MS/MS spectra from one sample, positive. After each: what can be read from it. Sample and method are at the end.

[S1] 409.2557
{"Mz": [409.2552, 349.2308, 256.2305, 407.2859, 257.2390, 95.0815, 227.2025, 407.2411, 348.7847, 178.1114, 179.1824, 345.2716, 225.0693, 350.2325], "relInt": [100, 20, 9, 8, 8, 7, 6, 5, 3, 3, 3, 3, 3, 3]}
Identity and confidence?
Best ion formula, uncertain: C21H38NaO6+. It comes off at 5.2 min.

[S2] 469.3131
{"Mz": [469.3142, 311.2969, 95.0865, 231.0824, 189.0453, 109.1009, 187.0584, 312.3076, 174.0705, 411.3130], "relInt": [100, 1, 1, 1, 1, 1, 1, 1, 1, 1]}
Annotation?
Best ion formula, uncertain: C24H46NaO7+. It comes off at 6.0 min.

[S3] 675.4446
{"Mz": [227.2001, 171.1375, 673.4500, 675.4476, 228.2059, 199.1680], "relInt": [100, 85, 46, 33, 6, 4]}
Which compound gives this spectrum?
Best ion formula, uncertain: C34H66NaO11+. The selected precursor is its M+2 isotope peak. It comes off at 6.3 min.

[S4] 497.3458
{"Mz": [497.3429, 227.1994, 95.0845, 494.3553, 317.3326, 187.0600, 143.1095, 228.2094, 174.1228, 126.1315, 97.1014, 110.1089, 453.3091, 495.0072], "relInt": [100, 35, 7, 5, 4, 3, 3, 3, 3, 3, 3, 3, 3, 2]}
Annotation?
Best ion formula, uncertain: C28H49O7+. It comes off at 6.7 min.
Ranked candidates for C28H48O7 [M+H]+: CCCCCCCCCCCC(=O)OCCOCCOCCOCCOCCOc1ccccc1: 21% | none of these: 79%
Assigned peaks: 95.0845 C7H11+ | 97.1014 C7H13+ | 187.0600 C8H11O5+ | 227.1994 C14H27O2+ | 497.3429 precursor

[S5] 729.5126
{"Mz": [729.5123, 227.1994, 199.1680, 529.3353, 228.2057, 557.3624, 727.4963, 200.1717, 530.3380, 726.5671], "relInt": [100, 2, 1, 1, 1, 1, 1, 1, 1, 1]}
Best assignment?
Best ion formula, uncertain: C38H74NaO11+. Another ion of the same compound would help confirm this. It comes off at 6.8 min.
Assigned peaks: 199.1680 C12H23O2+ | 227.1994 C14H27O2+ | 529.3353 C26H50NaO9+ | 557.3624 C28H54NaO9+ | 729.5123 precursor

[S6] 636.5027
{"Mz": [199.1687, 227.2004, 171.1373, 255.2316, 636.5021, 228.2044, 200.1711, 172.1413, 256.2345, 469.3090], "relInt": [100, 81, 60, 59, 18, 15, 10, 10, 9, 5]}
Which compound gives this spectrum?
[M+NH4]+ of C34H66O9; probably CCCCCCCCCCCC(=O)OCCOCCOCCOCCOCCOCCOC(=O)CCCCCCCCC or a near isomer. It comes off at 7.2 min.
Ranked candidates for C34H66O9 [M+NH4]+: CCCCCCCCCCCC(=O)OCCOCCOCCOCCOCCOCCOC(=O)CCCCCCCCC: 72% | none of these: 28%
Assigned peaks: 171.1373 C10H19O2+ | 199.1687 C12H23O2+ | 227.2004 C14H27O2+ | 255.2316 C16H31O2+ | 636.5021 precursor

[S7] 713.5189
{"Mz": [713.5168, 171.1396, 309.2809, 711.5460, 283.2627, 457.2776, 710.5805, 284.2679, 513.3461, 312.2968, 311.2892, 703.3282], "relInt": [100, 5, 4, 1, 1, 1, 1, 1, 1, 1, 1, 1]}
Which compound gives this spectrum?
Composition C38H74NaO10+; not identified further. Another ion of the same compound would help confirm this. It comes off at 7.6 min.

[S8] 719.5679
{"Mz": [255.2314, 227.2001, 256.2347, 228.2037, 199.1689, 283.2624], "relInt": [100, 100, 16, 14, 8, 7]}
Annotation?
Best ion formula, uncertain: C40H79O10+. Another ion of the same compound would help confirm this. It comes off at 8.1 min.
Assigned peaks: 199.1689 C12H23O2+ | 227.2001 C14H27O2+ | 255.2314 C16H31O2+ | 283.2624 C18H35O2+

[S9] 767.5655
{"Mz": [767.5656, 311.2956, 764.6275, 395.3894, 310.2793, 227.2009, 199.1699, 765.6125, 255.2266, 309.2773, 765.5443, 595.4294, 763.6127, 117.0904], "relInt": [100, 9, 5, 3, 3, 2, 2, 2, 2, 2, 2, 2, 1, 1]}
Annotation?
No confident match or formula. It comes off at 8.1 min.

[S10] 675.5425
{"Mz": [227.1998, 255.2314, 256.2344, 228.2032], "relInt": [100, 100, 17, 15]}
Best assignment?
Formula candidates: C37H76N2O6P+ 0.35; C38H75O9+ 0.25. It comes off at 8.2 min.

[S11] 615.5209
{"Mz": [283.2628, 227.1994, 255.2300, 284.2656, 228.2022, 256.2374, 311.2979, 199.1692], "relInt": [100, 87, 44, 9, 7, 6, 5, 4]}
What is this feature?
Best ion formula, uncertain: C36H71O7+. It comes off at 9.0 min.
Ranked candidates for C36H70O7 [M+H]+: CCCCCCCCCCCCCCCC(=O)OCCOCCOCCOCCOC(=O)CCCCCCCCCCC: 43% | none of these: 57%
Assigned peaks: 199.1692 C12H23O2+ | 227.1994 C14H27O2+ | 255.2300 C16H31O2+ | 283.2628 C18H35O2+

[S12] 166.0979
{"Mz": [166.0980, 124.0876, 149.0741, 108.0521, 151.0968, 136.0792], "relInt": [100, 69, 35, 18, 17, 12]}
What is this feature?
Ion C8H12N3O+, likely [M+H]+ of C8H11N3O; structure open. It comes off at 10.0 min.

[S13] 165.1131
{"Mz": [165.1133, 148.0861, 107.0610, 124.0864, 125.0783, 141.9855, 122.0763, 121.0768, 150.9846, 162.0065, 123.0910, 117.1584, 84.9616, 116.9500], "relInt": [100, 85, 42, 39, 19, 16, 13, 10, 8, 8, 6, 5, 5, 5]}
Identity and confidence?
Composition C8H13N4+; not identified further. A better scan would help confirm this. It comes off at 10.1 min.
Assigned peaks: 107.0610 C6H7N2+ | 123.0910 C7H11N2+ | 124.0864 C6H10N3+ | 148.0861 C8H10N3+ | 165.1133 precursor

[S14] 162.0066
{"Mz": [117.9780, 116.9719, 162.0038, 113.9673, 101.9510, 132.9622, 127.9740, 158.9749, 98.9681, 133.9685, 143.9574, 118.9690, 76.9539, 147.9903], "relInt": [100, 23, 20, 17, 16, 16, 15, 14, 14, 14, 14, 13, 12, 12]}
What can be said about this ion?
Likely inorganic or metal-containing ion. It comes off at 10.2 min.

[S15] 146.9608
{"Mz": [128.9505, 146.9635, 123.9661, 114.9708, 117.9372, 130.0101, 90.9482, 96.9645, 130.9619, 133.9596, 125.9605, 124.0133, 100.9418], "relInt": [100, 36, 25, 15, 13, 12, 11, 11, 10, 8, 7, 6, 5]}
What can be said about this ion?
Likely inorganic or metal-containing ion. A better scan would help confirm this. It comes off at 10.4 min.

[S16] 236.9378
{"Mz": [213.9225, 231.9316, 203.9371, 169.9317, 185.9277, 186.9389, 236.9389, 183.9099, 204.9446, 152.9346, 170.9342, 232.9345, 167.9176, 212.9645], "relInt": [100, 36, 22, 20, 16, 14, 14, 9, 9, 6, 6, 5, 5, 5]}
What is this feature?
Likely inorganic or metal-containing ion. It comes off at 10.5 min.

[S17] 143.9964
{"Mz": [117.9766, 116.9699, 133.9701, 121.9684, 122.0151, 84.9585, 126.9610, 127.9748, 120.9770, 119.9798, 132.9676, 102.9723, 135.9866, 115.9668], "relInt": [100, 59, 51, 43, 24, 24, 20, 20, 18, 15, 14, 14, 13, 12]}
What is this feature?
Likely inorganic or metal-containing ion. It comes off at 12.7 min.

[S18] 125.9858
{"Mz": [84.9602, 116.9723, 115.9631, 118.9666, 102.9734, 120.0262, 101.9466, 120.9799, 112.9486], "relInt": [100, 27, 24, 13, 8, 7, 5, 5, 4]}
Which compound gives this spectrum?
Likely inorganic or metal-containing ion. It comes off at 12.7 min.

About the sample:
Organism or sample type: Homo sapiens
Acquired on: maXis
Method: maXis QTOF LC-MS
Project: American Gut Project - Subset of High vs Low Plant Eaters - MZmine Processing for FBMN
